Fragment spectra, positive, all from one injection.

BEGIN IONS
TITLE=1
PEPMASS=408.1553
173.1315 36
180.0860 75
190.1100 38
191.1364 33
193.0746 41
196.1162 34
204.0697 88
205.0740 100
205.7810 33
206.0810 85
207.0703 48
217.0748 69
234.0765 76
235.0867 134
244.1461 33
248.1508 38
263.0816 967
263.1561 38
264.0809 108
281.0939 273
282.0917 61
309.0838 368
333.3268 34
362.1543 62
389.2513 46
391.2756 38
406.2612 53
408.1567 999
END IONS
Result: Ion C22H22N3O5+, likely [M+H]+ of C22H21N3O5; structure open. Eluted at 4.5 min.
Assigned peaks: m/z 408.1567 C22H22N3O5+ (precursor); m/z 282.0917 C20H12NO+; m/z 281.0939 C19H11N3+•; m/z 263.0816 C16H11N2O2+; m/z 235.0867 C15H11N2O+; m/z 234.0765 C12H12NO4+; m/z 217.0748 C15H9N2+; m/z 206.0810 C11H12NO3+; m/z 205.0740 C11H11NO3+•; m/z 180.0860 C6H14NO5+
Chance of each structure for C22H21N3O5 [M+H]+: CC(C)C(NC(=O)c1cc2c([nH]c3ccccc32)c(-c2ccc(CO)o2)n1)C(=O)O (in silico) (0.23); other (0.77)

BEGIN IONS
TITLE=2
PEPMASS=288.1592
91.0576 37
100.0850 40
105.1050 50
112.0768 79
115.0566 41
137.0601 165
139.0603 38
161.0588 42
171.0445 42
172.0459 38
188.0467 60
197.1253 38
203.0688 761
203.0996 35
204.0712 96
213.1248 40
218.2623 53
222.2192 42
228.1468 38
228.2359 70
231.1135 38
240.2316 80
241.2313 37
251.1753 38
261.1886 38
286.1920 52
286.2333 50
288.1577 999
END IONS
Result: Ion formula C17H22NO3+; adduct and structure open. Eluted at 4.3 min.

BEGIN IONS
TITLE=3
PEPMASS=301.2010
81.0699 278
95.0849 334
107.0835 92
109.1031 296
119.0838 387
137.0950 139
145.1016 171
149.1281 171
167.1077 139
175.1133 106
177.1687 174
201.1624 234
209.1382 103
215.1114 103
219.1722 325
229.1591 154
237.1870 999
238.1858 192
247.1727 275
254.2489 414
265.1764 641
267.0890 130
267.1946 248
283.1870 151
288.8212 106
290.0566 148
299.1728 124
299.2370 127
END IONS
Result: Best ion formula, uncertain: C16H29O5+. Eluted at 4.3 min.

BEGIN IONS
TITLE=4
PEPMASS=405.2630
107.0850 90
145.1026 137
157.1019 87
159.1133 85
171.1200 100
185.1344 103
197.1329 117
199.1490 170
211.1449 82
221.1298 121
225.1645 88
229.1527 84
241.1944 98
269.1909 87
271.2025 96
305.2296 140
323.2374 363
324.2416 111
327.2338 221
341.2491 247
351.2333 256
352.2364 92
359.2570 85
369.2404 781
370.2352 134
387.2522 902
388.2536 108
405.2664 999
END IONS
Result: Precursor loses H2O to 387.2522. Fragments with one fitting formula: 107.0850 C8H11+. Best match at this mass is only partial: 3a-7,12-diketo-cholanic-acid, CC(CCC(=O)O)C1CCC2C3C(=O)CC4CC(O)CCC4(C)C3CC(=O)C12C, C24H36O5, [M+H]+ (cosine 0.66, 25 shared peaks). Eluted at 4.5 min.

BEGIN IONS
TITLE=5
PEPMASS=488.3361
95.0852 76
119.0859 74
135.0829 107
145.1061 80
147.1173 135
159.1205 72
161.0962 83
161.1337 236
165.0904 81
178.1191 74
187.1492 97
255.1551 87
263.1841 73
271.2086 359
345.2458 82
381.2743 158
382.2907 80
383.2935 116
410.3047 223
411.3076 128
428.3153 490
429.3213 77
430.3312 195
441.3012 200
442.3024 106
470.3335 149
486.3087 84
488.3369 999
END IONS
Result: Ion formula C29H46NO5+; adduct and structure open. Eluted at 4.3 min.

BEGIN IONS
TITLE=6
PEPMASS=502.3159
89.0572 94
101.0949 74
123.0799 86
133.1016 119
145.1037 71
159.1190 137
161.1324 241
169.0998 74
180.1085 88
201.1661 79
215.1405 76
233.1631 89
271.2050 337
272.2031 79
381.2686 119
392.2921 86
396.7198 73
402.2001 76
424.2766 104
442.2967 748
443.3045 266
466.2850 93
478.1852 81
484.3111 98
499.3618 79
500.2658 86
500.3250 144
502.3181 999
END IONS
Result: Best ion formula, uncertain: C29H44NO6+. Eluted at 4.5 min.

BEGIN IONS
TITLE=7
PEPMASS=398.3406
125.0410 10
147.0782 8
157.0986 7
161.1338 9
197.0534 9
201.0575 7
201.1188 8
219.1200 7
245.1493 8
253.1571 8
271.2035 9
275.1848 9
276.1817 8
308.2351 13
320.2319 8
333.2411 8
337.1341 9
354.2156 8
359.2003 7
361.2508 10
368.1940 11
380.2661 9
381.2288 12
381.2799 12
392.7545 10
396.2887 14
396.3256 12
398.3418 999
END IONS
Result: Best ion formula, uncertain: C27H44NO+. A better scan would help confirm this. Eluted at 4.5 min.

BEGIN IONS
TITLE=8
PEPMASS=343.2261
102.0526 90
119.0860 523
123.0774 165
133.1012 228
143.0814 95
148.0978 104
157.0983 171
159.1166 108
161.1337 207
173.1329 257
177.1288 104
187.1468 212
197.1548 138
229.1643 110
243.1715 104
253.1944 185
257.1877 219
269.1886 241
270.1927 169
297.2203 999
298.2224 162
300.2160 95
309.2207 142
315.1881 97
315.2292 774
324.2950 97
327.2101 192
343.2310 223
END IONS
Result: Ion formula C22H31O3+; adduct and structure open. Eluted at 4.5 min.

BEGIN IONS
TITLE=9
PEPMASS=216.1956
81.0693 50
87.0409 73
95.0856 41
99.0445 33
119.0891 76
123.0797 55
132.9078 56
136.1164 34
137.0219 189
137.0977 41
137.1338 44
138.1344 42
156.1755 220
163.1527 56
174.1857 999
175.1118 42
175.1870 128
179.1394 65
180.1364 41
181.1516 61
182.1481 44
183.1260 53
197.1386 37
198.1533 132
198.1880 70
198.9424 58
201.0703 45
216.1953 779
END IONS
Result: Ion C12H26NO2+, likely [M+H]+ of C12H25NO2; structure open. Eluted at 4.4 min.
Assigned peaks: m/z 216.1953 C12H26NO2+ (precursor); m/z 174.1857 C10H24NO+ loss of C2H2O; m/z 95.0856 C7H11+; m/z 81.0693 C6H9+
Chance of each structure for C12H25NO2 [M+H]+: CC(=O)NCCCCCCCCCCO (in silico) (0.11); other (0.89)

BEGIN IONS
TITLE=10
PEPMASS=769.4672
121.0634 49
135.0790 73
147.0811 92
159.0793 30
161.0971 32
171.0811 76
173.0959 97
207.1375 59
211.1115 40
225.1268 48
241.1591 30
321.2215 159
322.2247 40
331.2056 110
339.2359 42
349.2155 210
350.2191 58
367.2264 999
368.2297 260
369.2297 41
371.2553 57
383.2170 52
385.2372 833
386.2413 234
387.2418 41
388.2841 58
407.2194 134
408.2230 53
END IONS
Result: Best ion formula, uncertain: C48H65O8+. Eluted at 4.6 min.
Assigned peaks: m/z 407.2194 C26H31O4+; m/z 385.2372 C24H33O4+; m/z 367.2264 C24H31O3+; m/z 349.2155 C24H29O2+; m/z 339.2359 C16H35O7+; m/z 331.2056 C24H27O+; m/z 321.2215 C23H29O+; m/z 225.1268 C16H17O+; m/z 211.1115 C15H15O+; m/z 207.1375 C13H19O2+; m/z 173.0959 C12H13O+; m/z 171.0811 C12H11O+; m/z 147.0811 C10H11O+

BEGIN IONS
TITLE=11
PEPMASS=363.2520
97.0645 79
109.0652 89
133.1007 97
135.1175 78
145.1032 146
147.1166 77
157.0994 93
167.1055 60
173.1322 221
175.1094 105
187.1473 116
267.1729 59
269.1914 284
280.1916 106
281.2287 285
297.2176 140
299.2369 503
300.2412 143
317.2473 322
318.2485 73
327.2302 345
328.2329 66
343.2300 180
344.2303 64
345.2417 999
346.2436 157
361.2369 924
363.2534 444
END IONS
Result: Ion formula C22H35O4+; adduct and structure open. A better scan would help confirm this. Eluted at 4.4 min.
Assigned peaks: m/z 363.2534 C22H35O4+ (precursor); m/z 345.2417 C22H33O3+ loss of H2O; m/z 327.2302 C22H31O2+ loss of 2 H2O; m/z 317.2473 C21H33O2+ loss of CH2O2; m/z 299.2369 C21H31O+ loss of CH2O2 + H2O; m/z 267.1729 C19H23O+ loss of C3H12O3; m/z 187.1473 C14H19+; m/z 173.1322 C13H17+; m/z 167.1055 C10H15O2+; m/z 147.1166 C11H15+; m/z 135.1175 C10H15+; m/z 133.1007 C10H13+; m/z 109.0652 C7H9O+; m/z 97.0645 C6H9O+

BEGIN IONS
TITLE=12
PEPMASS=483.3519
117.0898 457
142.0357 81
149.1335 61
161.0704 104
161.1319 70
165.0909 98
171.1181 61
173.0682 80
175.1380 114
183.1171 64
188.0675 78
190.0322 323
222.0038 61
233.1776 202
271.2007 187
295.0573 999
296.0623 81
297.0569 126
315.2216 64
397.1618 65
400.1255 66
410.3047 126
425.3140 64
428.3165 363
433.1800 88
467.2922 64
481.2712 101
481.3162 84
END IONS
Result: Best ion formula, uncertain: C24H51O9+. Much of the strong signal is not assigned to this ion. Eluted at 4.4 min.

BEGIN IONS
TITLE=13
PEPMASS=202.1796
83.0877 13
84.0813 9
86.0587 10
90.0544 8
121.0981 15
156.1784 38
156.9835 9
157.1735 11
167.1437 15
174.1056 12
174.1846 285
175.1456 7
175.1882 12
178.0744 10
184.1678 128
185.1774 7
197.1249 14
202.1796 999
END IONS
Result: Ion C11H24NO2+, likely [M+H]+ of C11H23NO2; structure open. A better scan would help confirm this. Eluted at 4.3 min.
Assigned peaks: m/z 202.1796 C11H24NO2+ (precursor); m/z 174.1846 C10H24NO+ loss of CO; m/z 167.1437 C11H19O+ loss of H2O + NH3

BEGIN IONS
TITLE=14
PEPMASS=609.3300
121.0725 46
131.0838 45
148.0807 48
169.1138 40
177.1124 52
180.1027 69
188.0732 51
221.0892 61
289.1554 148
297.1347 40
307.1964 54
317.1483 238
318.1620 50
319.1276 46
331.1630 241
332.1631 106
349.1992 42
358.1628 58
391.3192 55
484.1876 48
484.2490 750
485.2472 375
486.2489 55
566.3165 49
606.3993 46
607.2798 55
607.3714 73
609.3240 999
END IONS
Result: Best ion formula, uncertain: C33H45N4O7+. A better scan would help confirm this. Eluted at 4.4 min.
Assigned peaks: m/z 609.3240 C33H45N4O7+ (precursor); m/z 484.2490 C31H34NO4+; m/z 332.1631 C22H22NO2+; m/z 331.1630 C15H25NO7+•; m/z 319.1276 C16H19N2O5+; m/z 317.1483 C17H21N2O4+; m/z 307.1964 C12H27N4O5+; m/z 297.1347 C16H17N4O2+; m/z 289.1554 C16H21N2O3+

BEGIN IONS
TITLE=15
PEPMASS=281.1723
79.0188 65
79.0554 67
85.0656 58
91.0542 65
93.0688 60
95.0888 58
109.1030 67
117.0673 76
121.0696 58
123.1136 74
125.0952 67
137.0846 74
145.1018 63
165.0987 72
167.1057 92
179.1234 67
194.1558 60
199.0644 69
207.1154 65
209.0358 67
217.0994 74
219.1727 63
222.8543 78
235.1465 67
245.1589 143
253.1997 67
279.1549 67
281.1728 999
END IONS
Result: Best ion formula, uncertain: C14H26NaO4+. Another ion of the same compound would help confirm this. Eluted at 4.3 min.

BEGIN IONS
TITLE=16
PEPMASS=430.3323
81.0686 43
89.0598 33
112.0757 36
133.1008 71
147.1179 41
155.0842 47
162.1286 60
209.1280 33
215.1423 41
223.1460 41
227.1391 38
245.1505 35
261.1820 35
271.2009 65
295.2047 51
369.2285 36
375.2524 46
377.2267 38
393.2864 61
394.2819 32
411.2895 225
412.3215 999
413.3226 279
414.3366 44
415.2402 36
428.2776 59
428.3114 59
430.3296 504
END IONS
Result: Best ion formula, uncertain: C27H44NO3+. Eluted at 4.3 min.
Assigned peaks: m/z 430.3296 C27H44NO3+ (precursor); m/z 412.3215 C27H42NO2+ loss of H2O; m/z 215.1423 C15H19O+; m/z 133.1008 C10H13+

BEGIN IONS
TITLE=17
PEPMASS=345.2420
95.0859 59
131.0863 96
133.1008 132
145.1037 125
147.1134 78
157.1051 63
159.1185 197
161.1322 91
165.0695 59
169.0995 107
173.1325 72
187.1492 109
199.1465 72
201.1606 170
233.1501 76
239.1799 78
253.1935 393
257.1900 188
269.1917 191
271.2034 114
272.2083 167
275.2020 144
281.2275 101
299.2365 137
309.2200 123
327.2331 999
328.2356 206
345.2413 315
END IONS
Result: Ion formula C22H33O3+; adduct and structure open. Eluted at 4.6 min.

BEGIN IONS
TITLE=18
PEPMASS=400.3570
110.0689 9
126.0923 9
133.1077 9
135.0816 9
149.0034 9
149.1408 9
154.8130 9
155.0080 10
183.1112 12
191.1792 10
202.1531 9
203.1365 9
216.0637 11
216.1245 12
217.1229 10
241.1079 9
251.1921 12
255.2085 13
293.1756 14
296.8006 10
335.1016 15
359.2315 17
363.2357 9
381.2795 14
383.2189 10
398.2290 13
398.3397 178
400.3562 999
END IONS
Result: Ion formula C27H46NO+; adduct and structure open. A better scan would help confirm this. Eluted at 4.4 min.

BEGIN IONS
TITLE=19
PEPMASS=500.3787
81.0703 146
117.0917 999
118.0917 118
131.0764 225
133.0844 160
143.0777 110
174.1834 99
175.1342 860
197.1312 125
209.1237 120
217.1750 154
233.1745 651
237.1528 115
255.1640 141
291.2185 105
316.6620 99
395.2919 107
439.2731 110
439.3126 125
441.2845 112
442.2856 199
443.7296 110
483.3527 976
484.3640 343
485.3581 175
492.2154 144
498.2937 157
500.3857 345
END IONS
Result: [M+NH4]+ of C24H50O9; probably PPG (8), CC(O)COC(C)COC(C)COC(C)COC(C)COC(C)COC(C)COC(C)CO or a near isomer. Eluted at 4.4 min.

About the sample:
Organism: Homo sapiens
Mass spectrometer: maXis impact HD
Preparation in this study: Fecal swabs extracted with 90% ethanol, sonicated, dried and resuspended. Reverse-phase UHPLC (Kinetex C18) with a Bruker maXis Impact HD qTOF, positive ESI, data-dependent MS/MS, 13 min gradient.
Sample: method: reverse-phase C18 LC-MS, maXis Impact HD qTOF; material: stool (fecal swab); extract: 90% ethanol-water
Project: American Gut Phase 1 - Metabolomics
Tags: human, stool, fecal, metabolome
